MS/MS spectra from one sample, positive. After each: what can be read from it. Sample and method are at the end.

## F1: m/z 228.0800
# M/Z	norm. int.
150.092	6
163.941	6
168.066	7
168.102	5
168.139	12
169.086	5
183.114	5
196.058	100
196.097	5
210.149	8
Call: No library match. No confident formula. By mass alone: 150.092 C9H12NO+. RT = 1.5 min

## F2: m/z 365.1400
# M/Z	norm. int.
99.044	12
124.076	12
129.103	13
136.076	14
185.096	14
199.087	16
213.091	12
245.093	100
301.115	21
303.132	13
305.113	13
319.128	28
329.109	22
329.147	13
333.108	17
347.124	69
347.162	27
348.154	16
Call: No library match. No confident formula. By mass alone: 136.076 C8H10NO+, 129.103 C6H13N2O+, 124.076 C7H10NO+, 99.044 C5H7O2+. RT = 2.7 min

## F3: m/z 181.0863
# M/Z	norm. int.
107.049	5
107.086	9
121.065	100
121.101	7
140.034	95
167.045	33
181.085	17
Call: Likely formula C10H12O3 ([M+H]+, ion C10H13O3+). RT = 3.5 min

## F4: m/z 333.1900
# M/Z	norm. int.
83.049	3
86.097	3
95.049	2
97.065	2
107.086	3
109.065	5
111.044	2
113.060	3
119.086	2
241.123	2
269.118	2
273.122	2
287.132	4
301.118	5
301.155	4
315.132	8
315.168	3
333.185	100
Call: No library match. No confident formula. By mass alone: 119.086 C9H11+, 113.060 C6H9O2+, 111.044 C6H7O2+, 109.065 C7H9O+, 107.086 C8H11+, 97.065 C6H9O+, 95.049 C6H7O+, 86.097 C5H12N+, 83.049 C5H7O+. Possible markers: 86.097 (leucine or isoleucine immonium). RT = 3.9 min

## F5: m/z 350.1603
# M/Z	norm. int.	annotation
157.101	22	C12H13+
159.081	23	C11H11O+
171.117	20	C13H15+
173.096	23	C12H13O+
199.111	20	C14H15O+
227.107	28	C15H15O2+
245.119	23	C15H17O3+
273.120	26	C12H19NO6+•
274.107	23	C15H16NO4+ loss of C3H8O2
287.130	38	C17H19O4+ loss of CH5NO2
291.132	29
301.117	27
305.146	33
315.126	20
319.129	100
333.141	72
333.181	33
334.128	29	C17H20NO6+ loss of CH4
Call: Likely formula C18H23NO6 ([M+H]+, ion C18H24NO6+). This scan alone may not settle the call. RT = 3.9 min

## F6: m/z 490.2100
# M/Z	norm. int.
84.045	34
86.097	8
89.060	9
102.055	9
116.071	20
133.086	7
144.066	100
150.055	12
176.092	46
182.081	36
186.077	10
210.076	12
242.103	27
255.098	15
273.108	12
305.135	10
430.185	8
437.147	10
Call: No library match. No confident formula. By mass alone: 144.066 C6H10NO3+, 116.071 C5H10NO2+, 102.055 C4H8NO2+, 89.060 C4H9O2+, 86.097 C5H12N+, 84.045 C4H6NO+. Possible markers: 84.045 (glutamate or glutamine fragment). RT = 4.0 min

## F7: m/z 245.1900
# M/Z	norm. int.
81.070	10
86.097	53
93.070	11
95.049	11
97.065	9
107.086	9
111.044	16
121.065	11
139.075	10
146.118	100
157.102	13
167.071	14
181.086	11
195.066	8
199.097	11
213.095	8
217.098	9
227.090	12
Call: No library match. No confident formula. By mass alone: 157.102 C12H13+, 107.086 C8H11+, 97.065 C6H9O+, 95.049 C6H7O+, 93.070 C7H9+, 81.070 C6H9+. RT = 4.3 min

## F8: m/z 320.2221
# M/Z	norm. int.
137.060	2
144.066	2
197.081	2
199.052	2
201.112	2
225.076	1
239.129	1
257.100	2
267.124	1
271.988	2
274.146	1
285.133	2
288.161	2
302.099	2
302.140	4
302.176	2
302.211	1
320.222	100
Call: Ion formula probably C19H30NO3+. RT = 4.4 min

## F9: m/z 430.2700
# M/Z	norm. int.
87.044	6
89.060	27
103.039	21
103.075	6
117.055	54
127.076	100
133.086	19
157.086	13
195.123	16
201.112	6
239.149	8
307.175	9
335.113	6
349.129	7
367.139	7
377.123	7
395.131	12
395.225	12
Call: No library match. No confident formula. By mass alone: 157.086 C8H13O3+, 133.086 C6H13O3+, 127.076 C7H11O2+, 117.055 C5H9O3+, 103.075 C5H11O2+, 103.039 C4H7O3+, 89.060 C4H9O2+, 87.044 C4H7O2+. Possible markers: 133.086 (polyethylene glycol unit), 89.060 (polyethylene glycol unit). RT = 4.4 min

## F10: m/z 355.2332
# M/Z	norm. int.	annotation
81.070	60	C6H9+
89.060	85	C4H9O2+
99.081	84	C6H11O+
133.086	49	C6H13O3+
143.107	100	C8H15O2+
189.091	45	C12H13O2+
203.107	45
213.092	34
217.086	38
231.101	57
245.118	47
259.097	49
277.108	46
291.124	62
305.104	40
319.118	45
337.131	56
355.232	38	C16H35O8+ precursor
Call: Likely formula C16H34O8 ([M+H]+, ion C16H35O8+). RT = 4.5 min

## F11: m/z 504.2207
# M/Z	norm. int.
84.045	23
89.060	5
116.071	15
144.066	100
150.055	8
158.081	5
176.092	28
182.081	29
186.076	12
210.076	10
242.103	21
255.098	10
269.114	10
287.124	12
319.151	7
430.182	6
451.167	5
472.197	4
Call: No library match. Tentative formulas, best first: C21H34N3O11+, score 0.09. By mass alone: 144.066 C6H10NO3+, 116.071 C5H10NO2+, 89.060 C4H9O2+, 84.045 C4H6NO+. Possible markers: 84.045 (glutamate or glutamine fragment). RT = 4.6 min

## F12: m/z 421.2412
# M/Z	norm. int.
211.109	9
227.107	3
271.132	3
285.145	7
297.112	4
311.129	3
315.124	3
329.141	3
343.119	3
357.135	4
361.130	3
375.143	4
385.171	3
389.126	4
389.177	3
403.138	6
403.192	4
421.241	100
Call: Ion formula probably C18H38NaO9+. Another ion of the same compound would help confirm this. RT = 4.8 min

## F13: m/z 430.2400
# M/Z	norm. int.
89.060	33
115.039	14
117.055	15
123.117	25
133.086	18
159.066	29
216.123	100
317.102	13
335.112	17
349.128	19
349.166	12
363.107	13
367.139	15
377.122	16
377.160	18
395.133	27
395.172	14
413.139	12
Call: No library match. No confident formula. By mass alone: 159.066 C7H11O4+, 133.086 C6H13O3+, 123.117 C9H15+, 117.055 C5H9O3+, 115.039 C5H7O3+, 89.060 C4H9O2+. Possible markers: 133.086 (polyethylene glycol unit), 89.060 (polyethylene glycol unit). RT = 5.0 min

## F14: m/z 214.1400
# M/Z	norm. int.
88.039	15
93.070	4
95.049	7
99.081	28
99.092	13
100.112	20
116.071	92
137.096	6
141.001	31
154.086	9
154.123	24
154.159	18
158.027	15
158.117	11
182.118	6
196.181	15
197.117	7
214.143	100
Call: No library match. No confident formula. By mass alone: 100.112 C6H14N+. RT = 5.1 min

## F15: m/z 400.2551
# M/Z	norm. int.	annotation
81.070	54	C6H9+
87.044	25	C4H7O2+
89.060	70	C4H9O2+
99.081	71	C6H11O+
117.055	100	C5H9O3+
133.086	15	C6H13O3+
143.107	57	C8H15O2+
171.102	23	C9H15O3+
177.113	11	C8H17O4+
187.133	38	C10H19O3+
305.139	16
319.155	18
347.150	20
365.123	13
365.161	30
383.172	13
383.229	30	C17H35O9+ loss of NH3
400.253	24	C17H38NO9+ precursor
Call: Likely formula C17H34O9 ([M+NH4]+, ion C17H38NO9+). RT = 5.5 min

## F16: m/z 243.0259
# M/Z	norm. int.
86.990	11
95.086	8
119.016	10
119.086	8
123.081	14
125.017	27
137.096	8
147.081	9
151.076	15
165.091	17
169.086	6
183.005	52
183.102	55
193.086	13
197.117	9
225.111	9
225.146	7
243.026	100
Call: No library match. No confident formula. Precursor loses C2H4O2 to 183.005. RT = 5.7 min

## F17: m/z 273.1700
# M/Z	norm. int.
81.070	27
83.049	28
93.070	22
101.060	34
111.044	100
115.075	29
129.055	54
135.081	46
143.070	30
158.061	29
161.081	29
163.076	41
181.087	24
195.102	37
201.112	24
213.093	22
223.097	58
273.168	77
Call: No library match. No confident formula. By mass alone: 161.081 C7H13O4+, 129.055 C6H9O3+, 115.075 C6H11O2+, 111.044 C6H7O2+, 101.060 C5H9O2+, 93.070 C7H9+, 83.049 C5H7O+, 81.070 C6H9+. RT = 6.0 min

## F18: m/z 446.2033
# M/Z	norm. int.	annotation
231.102	47	C14H15O3+
259.097	48
273.113	64
287.128	47	C17H19O4+
291.123	67
301.107	47	C17H17O5+
305.139	55	C17H21O5+
319.118	63	C17H19O6+
333.134	78	C18H21O6+
337.128	47	C17H21O7+
351.144	91	C18H23O7+ loss of C2H9NO3
361.127	66	C19H21O7+ loss of CH11NO3
365.162	70	C19H25O7+ loss of CH7NO3
379.137	96
383.172	47	C19H27O8+ loss of CH5NO2
393.152	54
397.149	100	C19H25O9+ loss of CH7NO
411.166	92	C20H27O9+ loss of H2O + NH3
Call: Likely formula C20H28O10 ([M+NH4]+, ion C20H32NO10+). RT = 6.2 min

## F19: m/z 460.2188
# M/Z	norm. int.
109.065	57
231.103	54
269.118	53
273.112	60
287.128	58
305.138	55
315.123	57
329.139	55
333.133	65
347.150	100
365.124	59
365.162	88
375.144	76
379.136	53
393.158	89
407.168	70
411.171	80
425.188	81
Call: Likely formula C21H30O10 ([M+NH4]+, ion C21H34NO10+). RT = 6.3 min

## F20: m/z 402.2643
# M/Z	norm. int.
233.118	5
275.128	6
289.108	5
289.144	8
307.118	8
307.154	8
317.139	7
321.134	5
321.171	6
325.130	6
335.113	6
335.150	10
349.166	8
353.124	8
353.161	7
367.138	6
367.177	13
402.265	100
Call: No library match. No confident formula. RT = 6.5 min

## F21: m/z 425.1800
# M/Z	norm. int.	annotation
83.049	55	C5H7O+
109.065	53	C7H9O+
117.055	100	C5H9O3+
119.086	64	C9H11+
135.080	53	C9H11O+
157.101	57	C12H13+
173.097	52	C12H13O+
199.112	56	C14H15O+
227.108	68	C15H15O2+
241.124	54	C16H17O2+
269.118	57
287.129	59	C17H19O4+
301.144	53	C18H21O4+
315.123	61	C18H19O5+
329.139	63	C19H21O5+ loss of C2H8O4
347.150	83	C19H23O6+ loss of C2H6O3
375.144	57	C20H23O7+ loss of CH6O2
425.182	95	C21H29O9+ precursor
Call: Likely formula C21H28O9 ([M+H]+, ion C21H29O9+). This scan alone may not settle the call. RT = 6.8 min

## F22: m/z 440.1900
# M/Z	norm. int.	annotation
285.113	44
299.128	51	C18H19O4+
313.144	47	C19H21O4+
327.160	66	C20H23O4+
345.134	69	C19H21O6+ loss of C2H9NO3
345.171	60	C20H25O5+ loss of CH5NO4
359.151	44	C20H23O6+ loss of CH7NO3
359.187	57
363.143	45	C19H23O7+ loss of C2H7NO2
373.168	45
377.160	75	C20H25O7+ loss of CH5NO2
387.183	74
391.134	73
391.183	61
405.154	92	C21H25O8+ loss of H2O + NH3
405.201	100
423.155	78
423.205	51
Call: Ion formula C21H30NO9+; adduct and structure open. RT = 6.8 min

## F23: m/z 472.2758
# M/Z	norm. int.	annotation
81.070	17	C6H9+
87.044	8	C4H7O2+
89.060	14	C4H9O2+
99.081	17	C6H11O+
117.055	100	C5H9O3+
143.107	9	C8H15O2+
161.081	8	C7H13O4+
171.102	12	C9H15O3+
187.133	15	C10H19O3+
285.112	8
299.128	8
345.134	10
359.149	10
377.160	11
405.154	33
419.165	8
423.166	18
437.180	15
Call: Ion formula probably C20H42NO11+. RT = 6.8 min.
Chance of each structure for C20H38O11 [M+NH4]+: Methyl cellulose, COCC1OC(OC2C(COC)OC(OC)C(OC)C2OC)C(OC)C(OC)C1OC: 0.13 | COCC1OC(OC2(COC)OC(COC)C(OC)C2OC)C(OC)C(OC)C1OC: 0.06 | CCOC1OC(OC)C(OC)C(OC)C1OC1OC(COC)C(OC)C(OC)C1OC: 0.05 | COCC(OC)C(OC1OC(COC)C(OC)C(OC)C1OC)C(OC)C(C=O)OC: 0.03 | none of these: 0.73

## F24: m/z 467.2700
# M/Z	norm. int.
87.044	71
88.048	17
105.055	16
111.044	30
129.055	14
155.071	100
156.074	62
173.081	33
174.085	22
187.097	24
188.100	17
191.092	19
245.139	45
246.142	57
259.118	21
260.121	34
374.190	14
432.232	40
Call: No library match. No confident formula. Precursor loses H2O + NH3 to 432.232. By mass alone: 155.071 C8H11O3+, 129.055 C6H9O3+, 111.044 C6H7O2+, 105.055 C4H9O3+, 87.044 C4H7O2+. RT = 7.2 min

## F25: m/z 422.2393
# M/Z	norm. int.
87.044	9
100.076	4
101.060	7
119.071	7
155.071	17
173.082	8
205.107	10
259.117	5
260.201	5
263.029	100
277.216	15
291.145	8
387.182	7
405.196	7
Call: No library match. No confident formula. By mass alone: 155.071 C8H11O3+, 119.071 C5H11O3+, 101.060 C5H9O2+, 87.044 C4H7O2+. RT = 7.5 min

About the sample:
Source given for the study: environmental samples
Instrument: Q Exactive
Material: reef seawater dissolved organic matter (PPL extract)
Setting: coral reef, Moorea
Extract: solid-phase extraction (PPL)
Dataset: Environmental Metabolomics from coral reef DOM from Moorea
